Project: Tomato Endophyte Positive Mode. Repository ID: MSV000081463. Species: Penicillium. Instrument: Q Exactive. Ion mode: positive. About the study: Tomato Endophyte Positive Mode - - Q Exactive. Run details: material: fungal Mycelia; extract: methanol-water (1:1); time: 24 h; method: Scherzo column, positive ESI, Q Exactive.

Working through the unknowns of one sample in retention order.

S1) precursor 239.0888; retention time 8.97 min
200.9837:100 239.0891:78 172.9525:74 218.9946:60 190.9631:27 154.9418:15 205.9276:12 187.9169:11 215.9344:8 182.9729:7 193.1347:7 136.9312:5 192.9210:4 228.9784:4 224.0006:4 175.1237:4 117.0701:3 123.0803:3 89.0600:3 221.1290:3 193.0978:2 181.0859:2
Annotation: Ion formula probably C10H16NaO5+. A better scan would help confirm this. Much of the strong signal is not assigned to this ion.

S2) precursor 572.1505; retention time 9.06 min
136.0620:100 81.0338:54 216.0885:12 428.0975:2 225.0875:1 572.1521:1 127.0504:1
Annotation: [M+H]+ of C20H26N7O11P; a weak lead is Cc1cn(C2CC(O)C(COP(=O)(O)OCC3OC(n4cnc5c(N)ncnc54)C(O)C3O)O2)c(=O)[nH]c1=O or something close to it.
Assigned peaks: 81.0338 = C5H5O+; 136.0620 = C5H6N5+; 216.0885 = C10H10N5O+; 572.1521 = precursor
Possible structures for C20H26N7O11P [M+H]+ (probability): Cc1cn(C2CC(O)C(COP(=O)(O)OCC3OC(n4cnc5c(N)ncnc54)C(O)C3O)O2)c(=O)[nH]c1=O (0.16); Cc1cn(C2CC(O)C(COP(=O)(O)OC3C(CO)OC(n4cnc5c(N)ncnc54)C3O)O2)c(=O)[nH]c1=O (in silico) (0.05); Cc1cn(C2CC(OP(=O)(O)OCC3OC(n4cnc5c(N)ncnc54)C(O)C3O)C(CO)O2)c(=O)[nH]c1=O (in silico) (0.03); not listed (0.76)

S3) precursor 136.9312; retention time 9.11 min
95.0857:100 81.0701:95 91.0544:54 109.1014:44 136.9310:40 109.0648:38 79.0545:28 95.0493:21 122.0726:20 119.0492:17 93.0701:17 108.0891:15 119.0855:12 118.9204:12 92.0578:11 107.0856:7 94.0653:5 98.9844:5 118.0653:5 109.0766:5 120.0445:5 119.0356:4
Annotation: Neutral losses: H2O to 118.9204. No formula scored well. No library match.

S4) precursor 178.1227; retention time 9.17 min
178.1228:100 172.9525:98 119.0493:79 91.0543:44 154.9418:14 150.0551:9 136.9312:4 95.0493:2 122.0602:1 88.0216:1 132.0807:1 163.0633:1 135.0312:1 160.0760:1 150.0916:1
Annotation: The ion is C11H16NO+.
Assigned peaks: 91.0543 = C7H7+; 119.0493 = C8H7O+; 178.1228 = precursor
Possible structures for C11H16NO [M]+ (probability): (2-formylphenyl)methyl-trimethylazanium, C[N+](C)(C)Cc1ccccc1C=O (0.25); [(E)-2-(4-hydroxyphenyl)ethenyl]-trimethylazanium, C[N+](C)(C)C=Cc1ccc(O)cc1 (0.06); trimethyl(phenacyl)azanium, C[N+](C)(C)CC(=O)c1ccccc1 (0.05); trimethyl-(4-methylbenzoyl)azanium, Cc1ccc(C(=O)[N+](C)(C)C)cc1 (0.04); not listed (0.60)

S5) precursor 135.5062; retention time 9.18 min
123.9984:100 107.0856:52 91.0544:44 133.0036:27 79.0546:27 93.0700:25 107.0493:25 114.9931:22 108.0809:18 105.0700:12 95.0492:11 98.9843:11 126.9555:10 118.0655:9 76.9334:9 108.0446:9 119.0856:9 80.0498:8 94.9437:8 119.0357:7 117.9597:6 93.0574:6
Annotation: No formula scored well. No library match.

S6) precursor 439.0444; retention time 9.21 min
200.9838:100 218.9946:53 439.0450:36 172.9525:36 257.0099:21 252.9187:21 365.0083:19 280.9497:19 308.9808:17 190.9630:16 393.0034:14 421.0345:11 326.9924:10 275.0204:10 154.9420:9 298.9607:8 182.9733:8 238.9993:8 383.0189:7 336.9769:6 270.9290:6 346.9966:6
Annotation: Neutral losses: H2O to 421.0345, C2H6O to 393.0034. No formula scored well. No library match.

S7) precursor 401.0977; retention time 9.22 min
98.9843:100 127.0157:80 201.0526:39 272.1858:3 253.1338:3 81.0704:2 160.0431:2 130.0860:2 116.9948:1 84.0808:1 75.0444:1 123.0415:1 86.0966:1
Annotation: Ion formula probably C10H27O12P2+.
Assigned peaks: 98.9843 = H4O4P+; 127.0157 = C2H8O4P+; 201.0526 = C5H14O6P+
Possible structures for C5H13O6P [2M+H]+ (probability): 2,3-dihydroxypropyl ethyl hydrogen phosphate, CCOP(=O)(O)OCC(O)CO (0.30); 1,3-dihydroxypropan-2-yl ethyl hydrogen phosphate, CCOP(=O)(O)OC(CO)CO (0.19); not listed (0.51)

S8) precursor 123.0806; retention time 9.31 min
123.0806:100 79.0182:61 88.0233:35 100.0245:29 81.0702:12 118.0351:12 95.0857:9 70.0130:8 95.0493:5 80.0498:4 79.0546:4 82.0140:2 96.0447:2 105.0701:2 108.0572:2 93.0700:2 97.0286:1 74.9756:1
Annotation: C8H11O+; most likely C8H10O as [M+H]+. No structure assigned.
